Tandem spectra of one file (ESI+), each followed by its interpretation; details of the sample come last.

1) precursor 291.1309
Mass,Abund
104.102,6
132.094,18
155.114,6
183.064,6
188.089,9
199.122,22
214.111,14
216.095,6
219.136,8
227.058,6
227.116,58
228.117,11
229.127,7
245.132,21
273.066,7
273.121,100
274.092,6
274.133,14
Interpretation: Likely formula C15H18N2O4 ([M+H]+, ion C15H19N2O4+). This scan alone may not settle the call. Estimated probability 0.78. tR 0.8 min.
Peak assignments: m/z 183.064 C9H11O4+ loss of C6H8N2 | m/z 199.122 C13H15N2+ loss of C2H4O4 | m/z 219.136 C14H19O2+ loss of CN2O2 | m/z 227.116 C14H15N2O+ loss of CH2O2 + H2O | m/z 273.121 C15H17N2O3+ loss of H2O

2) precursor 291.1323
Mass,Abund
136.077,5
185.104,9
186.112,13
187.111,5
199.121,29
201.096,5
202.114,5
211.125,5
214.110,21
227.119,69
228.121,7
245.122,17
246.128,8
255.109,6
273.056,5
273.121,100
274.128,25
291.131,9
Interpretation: Likely formula C15H18N2O4 ([M+H]+, ion C15H19N2O4+). Estimated probability 0.90. tR 0.9 min.
Peak assignments: m/z 136.077 C8H10NO+ loss of C7H9NO3 | m/z 186.112 C9H16NO3+ loss of C6H3NO | m/z 187.111 C13H15O+ loss of C2H4N2O3 | m/z 199.121 C13H15N2+ loss of C2H4O4 | m/z 227.119 C14H15N2O+ loss of CH2O2 + H2O | m/z 273.121 C15H17N2O3+ loss of H2O | m/z 291.131 C15H19N2O4+ precursor

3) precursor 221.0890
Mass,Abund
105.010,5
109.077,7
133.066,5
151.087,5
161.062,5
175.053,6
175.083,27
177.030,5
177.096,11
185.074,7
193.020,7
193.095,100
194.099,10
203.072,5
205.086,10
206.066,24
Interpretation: Best ion formula, uncertain: C9H14N2NaO3+. Estimated probability 0.65. tR 1.0 min.
Peak assignments: m/z 109.077 C6H9N2+ loss of C3H5NaO3 | m/z 133.066 C9H9O+ loss of H5N2NaO2 | m/z 151.087 C8H11N2O+ loss of CH3NaO2 | m/z 175.083 C8H12N2NaO+ loss of CH2O2 | m/z 193.095 C8H14N2NaO2+ loss of CO

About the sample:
Source given for the study: animalia
Acquired on: maXis
Preparation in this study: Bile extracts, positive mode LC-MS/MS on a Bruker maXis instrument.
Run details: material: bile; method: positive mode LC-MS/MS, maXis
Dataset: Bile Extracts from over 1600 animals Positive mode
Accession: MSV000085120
